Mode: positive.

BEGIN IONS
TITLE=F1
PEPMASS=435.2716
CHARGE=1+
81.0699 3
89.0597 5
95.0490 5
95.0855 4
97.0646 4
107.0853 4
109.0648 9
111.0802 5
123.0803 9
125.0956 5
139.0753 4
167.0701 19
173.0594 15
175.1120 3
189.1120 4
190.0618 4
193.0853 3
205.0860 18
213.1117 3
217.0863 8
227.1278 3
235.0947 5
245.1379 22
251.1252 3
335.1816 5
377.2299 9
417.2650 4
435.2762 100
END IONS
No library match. Formula candidates: C25H39O6+ (score 0.64, explains 86%); C23H40NaO6+ (score 0.16, explains 96%); C20H39N2O8+ (score 0.11, explains 92%). If C25H39O6+: fragments: 417.2650 C25H37O5+, 245.1379 C12H21O5+, 227.1278 C12H19O4+, 217.0863 C13H13O3+, 213.1117 C11H17O4+, 205.0860 C12H13O3+, 193.0853 C11H13O3+, 189.1120 C9H17O4+, 175.1120 C12H15O+, 173.0594 C11H9O2+, 167.0701 C9H11O3+, 139.0753 C8H11O2+, 125.0956 C8H13O+, 123.0803 C8H11O+, 111.0802 C7H11O+, 109.0648 C7H9O+, 107.0853 C8H11+, 97.0646 C6H9O+, 95.0855 C7H11+, 95.0490 C6H7O+, 81.0699 C6H9+. Eluted at 4.0 min.

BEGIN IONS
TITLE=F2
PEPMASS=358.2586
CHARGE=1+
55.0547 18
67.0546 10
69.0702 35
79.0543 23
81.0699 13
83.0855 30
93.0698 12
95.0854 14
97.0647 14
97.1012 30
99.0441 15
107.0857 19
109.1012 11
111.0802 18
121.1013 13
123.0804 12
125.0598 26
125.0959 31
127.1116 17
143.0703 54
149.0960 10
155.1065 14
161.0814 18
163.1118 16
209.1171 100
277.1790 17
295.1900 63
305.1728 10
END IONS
Ion formula probably C19H36NO5+. This spectrum alone may not be enough to confirm it. Eluted at 3.9 min.
Annotated peaks: 295.1900 = C17H27O4+ (loss of C2H9NO); 277.1790 = C17H25O3+ (loss of C2H11NO2); 163.1118 = C11H15O+; 161.0814 = C7H13O4+; 155.1065 = C9H15O2+; 149.0960 = C10H13O+; 143.0703 = C7H11O3+; 127.1116 = C8H15O+; 125.0959 = C8H13O+; 125.0598 = C7H9O2+; 123.0804 = C8H11O+; 121.1013 = C9H13+; 111.0802 = C7H11O+; 109.1012 = C8H13+; 107.0857 = C8H11+; 99.0441 = C5H7O2+; 97.1012 = C7H13+; 97.0647 = C6H9O+; 95.0854 = C7H11+; 93.0698 = C7H9+; 83.0855 = C6H11+; 81.0699 = C6H9+; 79.0543 = C6H7+; 69.0702 = C5H9+; 67.0546 = C5H7+; 55.0547 = C4H7+

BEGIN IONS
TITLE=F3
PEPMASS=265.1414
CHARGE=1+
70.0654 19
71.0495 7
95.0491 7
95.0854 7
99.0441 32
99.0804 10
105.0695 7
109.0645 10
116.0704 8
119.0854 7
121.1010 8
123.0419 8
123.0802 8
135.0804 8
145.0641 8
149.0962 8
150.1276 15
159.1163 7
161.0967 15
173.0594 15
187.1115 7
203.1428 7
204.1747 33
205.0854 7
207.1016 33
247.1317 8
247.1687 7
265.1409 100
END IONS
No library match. Formula: undetermined. Precursor loses H2O to 247.1317. Low-mass fragments fit 159.1163 C12H15+, 135.0804 C9H11O+, 121.1010 C9H13+, 119.0854 C9H11+, 116.0704 C5H10NO2+, 105.0695 C8H9+, 99.0804 C6H11O+, 99.0441 C5H7O2+, 95.0854 C7H11+, 95.0491 C6H7O+, 71.0495 C4H7O+, 70.0654 C4H8N+. Eluted at 3.9 min.

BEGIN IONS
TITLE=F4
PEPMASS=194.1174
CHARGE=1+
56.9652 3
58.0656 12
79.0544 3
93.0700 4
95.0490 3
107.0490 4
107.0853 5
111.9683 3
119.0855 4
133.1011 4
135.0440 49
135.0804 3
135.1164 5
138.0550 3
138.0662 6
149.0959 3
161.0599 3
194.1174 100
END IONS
Ion C11H16NO2+, likely [M+H]+ of C11H15NO2; structure open. Eluted at 4.0 min.
Possible structures (probability): (3-carboxyphenyl)methyl-trimethylazanium, C[N+](C)(C)Cc1cccc(C(=O)O)c1 as [M]+ (0.19); (4-carboxyphenyl)methyl-trimethylazanium, C[N+](C)(C)Cc1ccc(C(=O)O)cc1 as [M]+ (0.13); 1,3-Benzodioxolylbutanamine, CCC(N)Cc1ccc2c(c1)OCO2 as [M+H]+ (0.04); none of these (0.64)
Annotated peaks: 194.1174 = C11H16NO2+ precursor; 149.0959 = C10H13O+ (loss of CH3NO); 138.0550 = C7H8NO2+ (loss of C4H8); 135.1164 = C10H15+ (loss of CHNO2); 135.0804 = C9H11O+ (loss of C2H5NO); 135.0440 = C8H7O2+ (loss of C3H9N); 133.1011 = C10H13+ (loss of CH3NO2); 119.0855 = C9H11+ (loss of C2H5NO2); 107.0853 = C8H11+ (loss of C3H5NO2); 107.0490 = C7H7O+ (loss of C4H9NO); 95.0490 = C6H7O+ (loss of C5H9NO); 93.0700 = C7H9+; 79.0544 = C6H7+; 58.0656 = C3H8N+

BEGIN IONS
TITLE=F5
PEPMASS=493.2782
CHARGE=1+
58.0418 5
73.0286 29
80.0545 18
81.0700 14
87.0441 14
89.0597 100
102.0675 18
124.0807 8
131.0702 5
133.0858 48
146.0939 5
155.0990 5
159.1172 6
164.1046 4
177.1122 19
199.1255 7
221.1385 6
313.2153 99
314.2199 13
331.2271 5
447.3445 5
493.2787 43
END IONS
Ion formula probably C25H42NaO8+. A better scan would help confirm this. Eluted at 3.9 min.
Possible structures for C25H42O8 [M+Na]+ (probability): ciguatoxin IJKLM ring fragment, CC1CC(CO)C(O)OC2CC3OC4C(C)C(C)C5(CCCO5)OC4C(O)C(C)C3OC2C1 (0.15); COC1C(C)OC(C)(CC(C)C=CC=C(C)C2OC(CC(=O)O)CC(O)C2(C)O)C(O)C1C (0.04); none of these (0.81)
Annotated peaks: 493.2787 = C25H42NaO8+ precursor; 331.2271 = C21H31O3+; 221.1385 = C10H21O5+; 177.1122 = C8H17O4+; 159.1172 = C12H15+; 133.0858 = C6H13O3+; 131.0702 = C6H11O3+; 89.0597 = C4H9O2+; 87.0441 = C4H7O2+; 81.0700 = C6H9+; 73.0286 = C3H5O2+

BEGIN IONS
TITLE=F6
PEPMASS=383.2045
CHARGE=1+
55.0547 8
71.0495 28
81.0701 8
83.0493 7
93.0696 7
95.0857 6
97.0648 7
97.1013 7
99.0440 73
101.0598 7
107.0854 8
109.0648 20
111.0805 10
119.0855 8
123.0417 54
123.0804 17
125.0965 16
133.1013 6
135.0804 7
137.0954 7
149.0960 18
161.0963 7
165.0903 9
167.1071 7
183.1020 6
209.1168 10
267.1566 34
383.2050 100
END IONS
Tentatively Tributyl citrate, CCCCOC(=O)CC(O)(CC(=O)OCCCC)C(=O)OCCCC (C18H32O7, [M+Na]+). This spectrum alone may not be enough to confirm it. Eluted at 3.9 min.
Possible structures for C18H32O7 [M+Na]+ (probability): Tributyl citrate, CCCCOC(=O)CC(O)(CC(=O)OCCCC)C(=O)OCCCC (0.51); none of these (0.49)
Annotated peaks: 383.2050 = C18H32NaO7+ precursor; 267.1566 = C13H24NaO4+; 209.1168 = C12H17O3+; 183.1020 = C10H15O3+; 167.1071 = C10H15O2+; 165.0903 = C10H13O2+; 161.0963 = C11H13O+; 149.0960 = C10H13O+; 137.0954 = C9H13O+; 135.0804 = C9H11O+; 133.1013 = C10H13+; 125.0965 = C8H13O+; 123.0804 = C8H11O+; 123.0417 = C5H8NaO2+; 119.0855 = C9H11+; 111.0805 = C7H11O+; 109.0648 = C7H9O+; 107.0854 = C8H11+; 101.0598 = C5H9O2+; 99.0440 = C5H7O2+; 97.1013 = C7H13+; 97.0648 = C6H9O+; 95.0857 = C7H11+; 93.0696 = C7H9+; 83.0493 = C5H7O+; 81.0701 = C6H9+; 71.0495 = C4H7O+; 55.0547 = C4H7+

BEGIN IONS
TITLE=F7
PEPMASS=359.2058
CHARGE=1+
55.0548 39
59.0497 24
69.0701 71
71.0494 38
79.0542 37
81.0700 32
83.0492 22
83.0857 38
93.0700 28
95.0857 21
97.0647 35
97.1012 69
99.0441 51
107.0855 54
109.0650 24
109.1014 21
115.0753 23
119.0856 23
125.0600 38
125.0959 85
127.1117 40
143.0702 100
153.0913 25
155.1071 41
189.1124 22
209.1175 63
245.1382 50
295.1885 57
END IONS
Ion formula probably C18H31O7+. A better scan would help confirm this. Eluted at 3.9 min.
Annotated peaks: 245.1382 = C12H21O5+; 209.1175 = C12H17O3+; 189.1124 = C9H17O4+; 155.1071 = C9H15O2+; 153.0913 = C9H13O2+; 143.0702 = C7H11O3+; 127.1117 = C8H15O+; 125.0959 = C8H13O+; 125.0600 = C7H9O2+; 119.0856 = C9H11+; 115.0753 = C6H11O2+; 109.1014 = C8H13+; 109.0650 = C7H9O+; 107.0855 = C8H11+; 99.0441 = C5H7O2+; 97.1012 = C7H13+; 97.0647 = C6H9O+; 95.0857 = C7H11+; 93.0700 = C7H9+; 83.0857 = C6H11+; 83.0492 = C5H7O+; 81.0700 = C6H9+; 79.0542 = C6H7+; 71.0494 = C4H7O+; 69.0701 = C5H9+; 59.0497 = C3H7O+; 55.0548 = C4H7+

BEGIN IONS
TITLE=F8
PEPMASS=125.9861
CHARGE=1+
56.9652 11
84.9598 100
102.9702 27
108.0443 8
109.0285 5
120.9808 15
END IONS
Likely calcium adduct ion: CaC3H4NO2+. Eluted at 4.0 min.

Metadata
Mass spectrometer: Q Exactive
Sample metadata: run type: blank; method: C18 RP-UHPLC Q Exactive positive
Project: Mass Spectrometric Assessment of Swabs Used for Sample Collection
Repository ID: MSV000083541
